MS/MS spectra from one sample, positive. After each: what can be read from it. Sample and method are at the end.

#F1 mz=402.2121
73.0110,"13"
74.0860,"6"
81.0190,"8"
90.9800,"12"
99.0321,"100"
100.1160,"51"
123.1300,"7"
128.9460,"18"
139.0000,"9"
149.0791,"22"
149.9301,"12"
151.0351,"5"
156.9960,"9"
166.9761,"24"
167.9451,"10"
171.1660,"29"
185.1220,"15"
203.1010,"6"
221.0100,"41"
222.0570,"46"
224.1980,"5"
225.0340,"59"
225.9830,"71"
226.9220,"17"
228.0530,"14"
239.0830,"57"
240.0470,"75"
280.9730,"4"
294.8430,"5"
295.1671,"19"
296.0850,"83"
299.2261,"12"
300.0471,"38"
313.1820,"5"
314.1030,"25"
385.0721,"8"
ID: Reads as siloxane background ion. This scan alone may not settle the call. RT = 36.8 min

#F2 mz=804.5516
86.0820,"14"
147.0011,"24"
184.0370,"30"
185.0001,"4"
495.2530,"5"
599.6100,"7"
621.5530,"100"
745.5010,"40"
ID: Ion formula C44H80NNaO8P+; adduct and structure open. This scan alone may not settle the call. RT = 36.8 min

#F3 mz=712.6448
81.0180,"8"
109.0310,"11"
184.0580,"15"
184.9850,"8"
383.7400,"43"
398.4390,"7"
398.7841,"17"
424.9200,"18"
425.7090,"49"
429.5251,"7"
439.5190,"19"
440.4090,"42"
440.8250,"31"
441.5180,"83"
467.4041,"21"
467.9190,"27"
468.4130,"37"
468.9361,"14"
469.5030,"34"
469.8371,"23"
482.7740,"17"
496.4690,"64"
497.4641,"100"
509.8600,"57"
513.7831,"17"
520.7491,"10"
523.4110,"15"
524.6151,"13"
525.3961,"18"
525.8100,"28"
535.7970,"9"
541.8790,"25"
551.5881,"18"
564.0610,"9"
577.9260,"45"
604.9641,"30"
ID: Ion formula probably C43H86NO6+. Some main peaks are unassigned, so the spectrum may be mixed. RT = 36.8 min

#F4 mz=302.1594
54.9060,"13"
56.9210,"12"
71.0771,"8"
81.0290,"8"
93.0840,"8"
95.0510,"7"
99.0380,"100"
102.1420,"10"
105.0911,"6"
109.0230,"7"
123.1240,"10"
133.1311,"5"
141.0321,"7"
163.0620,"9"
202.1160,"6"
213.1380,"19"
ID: Ion formula C14H24NO6+; adduct and structure open. This scan alone may not settle the call. Some main peaks are unassigned, so the spectrum may be mixed. RT = 36.8 min

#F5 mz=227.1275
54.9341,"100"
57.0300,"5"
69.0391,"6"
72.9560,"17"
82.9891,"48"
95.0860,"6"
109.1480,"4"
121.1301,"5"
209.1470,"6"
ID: Ion formula probably C12H19O4+. This scan alone may not settle the call. Some main peaks are unassigned, so the spectrum may be mixed. RT = 36.8 min

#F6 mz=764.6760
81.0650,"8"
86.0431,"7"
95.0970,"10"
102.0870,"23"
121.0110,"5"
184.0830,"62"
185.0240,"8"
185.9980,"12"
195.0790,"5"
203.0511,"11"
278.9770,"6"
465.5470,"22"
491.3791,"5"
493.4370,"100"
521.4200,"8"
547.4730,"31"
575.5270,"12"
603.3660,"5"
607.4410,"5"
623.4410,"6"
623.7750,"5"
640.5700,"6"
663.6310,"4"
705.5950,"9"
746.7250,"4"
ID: Ion formula probably C47H90NO6+. RT = 36.8 min

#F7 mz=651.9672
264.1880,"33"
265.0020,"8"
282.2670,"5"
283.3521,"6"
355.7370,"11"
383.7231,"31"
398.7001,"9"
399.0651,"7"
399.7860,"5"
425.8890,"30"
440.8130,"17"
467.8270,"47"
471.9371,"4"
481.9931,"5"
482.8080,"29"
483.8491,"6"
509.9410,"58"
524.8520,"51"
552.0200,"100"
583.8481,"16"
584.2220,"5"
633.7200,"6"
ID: Reads as inorganic or metal-containing ion. RT = 36.8 min

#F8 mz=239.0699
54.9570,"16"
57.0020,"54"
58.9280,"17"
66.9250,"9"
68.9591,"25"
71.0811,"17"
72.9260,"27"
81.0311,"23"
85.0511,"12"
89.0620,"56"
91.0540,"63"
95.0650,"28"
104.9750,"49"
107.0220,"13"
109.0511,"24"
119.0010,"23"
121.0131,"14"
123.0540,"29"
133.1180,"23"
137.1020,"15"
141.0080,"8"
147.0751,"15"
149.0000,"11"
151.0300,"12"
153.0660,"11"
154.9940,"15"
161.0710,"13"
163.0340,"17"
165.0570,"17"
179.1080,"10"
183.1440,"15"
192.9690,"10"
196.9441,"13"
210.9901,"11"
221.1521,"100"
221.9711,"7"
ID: Formula: undetermined. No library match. RT = 36.8 min

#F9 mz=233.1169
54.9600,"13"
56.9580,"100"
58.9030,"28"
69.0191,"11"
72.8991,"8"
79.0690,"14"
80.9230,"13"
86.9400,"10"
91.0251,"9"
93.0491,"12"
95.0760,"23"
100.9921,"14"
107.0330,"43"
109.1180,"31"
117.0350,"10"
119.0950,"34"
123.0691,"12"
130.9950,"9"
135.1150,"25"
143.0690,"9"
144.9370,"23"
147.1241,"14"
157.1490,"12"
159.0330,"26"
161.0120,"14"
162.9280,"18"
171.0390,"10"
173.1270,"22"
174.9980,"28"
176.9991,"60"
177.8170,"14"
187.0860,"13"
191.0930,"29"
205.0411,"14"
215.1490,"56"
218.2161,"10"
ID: Formula: undetermined. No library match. RT = 36.8 min

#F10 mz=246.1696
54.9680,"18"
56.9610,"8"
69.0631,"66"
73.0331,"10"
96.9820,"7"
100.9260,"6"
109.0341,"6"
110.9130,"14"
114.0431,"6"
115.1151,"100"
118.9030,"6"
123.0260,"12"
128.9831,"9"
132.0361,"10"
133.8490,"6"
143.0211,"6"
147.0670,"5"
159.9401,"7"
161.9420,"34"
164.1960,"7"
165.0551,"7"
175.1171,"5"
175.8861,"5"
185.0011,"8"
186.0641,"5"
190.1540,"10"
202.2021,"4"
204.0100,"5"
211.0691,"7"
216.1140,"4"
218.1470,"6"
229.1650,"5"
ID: Ion formula probably C12H24NO4+. Some main peaks are unassigned, so the spectrum may be mixed. RT = 36.8 min

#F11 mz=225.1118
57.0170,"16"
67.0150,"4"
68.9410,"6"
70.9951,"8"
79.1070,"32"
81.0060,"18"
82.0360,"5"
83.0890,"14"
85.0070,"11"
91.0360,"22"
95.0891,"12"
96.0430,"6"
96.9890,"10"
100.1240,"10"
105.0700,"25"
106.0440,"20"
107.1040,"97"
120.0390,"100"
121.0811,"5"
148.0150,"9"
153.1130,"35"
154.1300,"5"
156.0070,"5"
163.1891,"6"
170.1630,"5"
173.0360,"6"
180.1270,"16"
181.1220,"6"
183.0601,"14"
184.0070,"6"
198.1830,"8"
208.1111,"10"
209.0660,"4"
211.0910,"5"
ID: Ion formula probably C12H17O4+. This scan alone may not settle the call. Some main peaks are unassigned, so the spectrum may be mixed. RT = 36.8 min

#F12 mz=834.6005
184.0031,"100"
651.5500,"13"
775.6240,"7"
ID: Tentatively the lipid PC 40:6 (C48H84NO8P, [M+H]+). RT = 36.8 min.
Peak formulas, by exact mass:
  651.5500 C47H71O+ (loss of CH14NO7P)

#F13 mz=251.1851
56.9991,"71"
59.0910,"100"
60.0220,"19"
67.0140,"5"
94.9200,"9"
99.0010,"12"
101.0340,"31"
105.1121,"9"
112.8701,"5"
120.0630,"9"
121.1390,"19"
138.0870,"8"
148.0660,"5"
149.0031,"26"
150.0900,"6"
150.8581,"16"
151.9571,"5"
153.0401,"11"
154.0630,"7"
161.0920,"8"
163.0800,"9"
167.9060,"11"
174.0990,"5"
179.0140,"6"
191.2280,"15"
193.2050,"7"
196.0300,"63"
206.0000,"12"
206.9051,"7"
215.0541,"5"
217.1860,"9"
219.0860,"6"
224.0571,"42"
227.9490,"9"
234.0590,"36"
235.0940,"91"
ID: Formula: undetermined. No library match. RT = 36.8 min

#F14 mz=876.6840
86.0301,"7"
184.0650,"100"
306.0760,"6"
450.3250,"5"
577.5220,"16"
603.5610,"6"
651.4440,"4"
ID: Tentatively the lipid PC O-44:6 (C52H94NO7P, [M+H]+). This scan alone may not settle the call. RT = 36.8 min.
Peak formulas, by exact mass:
  577.5220 C40H67NO+•

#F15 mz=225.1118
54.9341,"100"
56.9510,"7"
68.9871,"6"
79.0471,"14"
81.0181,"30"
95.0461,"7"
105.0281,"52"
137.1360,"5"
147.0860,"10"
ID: Ion formula C12H17O4+; adduct and structure open. This scan alone may not settle the call. RT = 36.8 min

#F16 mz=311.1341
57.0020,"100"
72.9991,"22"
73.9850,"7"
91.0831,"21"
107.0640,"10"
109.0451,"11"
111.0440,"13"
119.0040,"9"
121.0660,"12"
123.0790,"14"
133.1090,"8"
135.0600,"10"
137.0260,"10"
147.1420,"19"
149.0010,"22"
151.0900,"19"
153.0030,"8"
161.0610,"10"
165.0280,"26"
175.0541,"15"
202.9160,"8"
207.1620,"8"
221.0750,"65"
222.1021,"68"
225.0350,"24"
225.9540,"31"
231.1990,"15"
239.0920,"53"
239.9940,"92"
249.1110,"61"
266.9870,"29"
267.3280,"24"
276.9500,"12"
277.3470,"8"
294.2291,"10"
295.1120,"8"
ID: Reads as siloxane background ion. This scan alone may not settle the call. RT = 36.8 min

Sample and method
Sample origin: Homo sapiens
Acquired on: Orbitrap Eclipse
This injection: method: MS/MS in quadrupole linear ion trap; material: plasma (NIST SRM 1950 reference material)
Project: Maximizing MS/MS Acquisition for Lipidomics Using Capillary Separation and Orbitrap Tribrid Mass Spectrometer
Keywords: lipidomics, nanoLC, tribrid instrument
Repository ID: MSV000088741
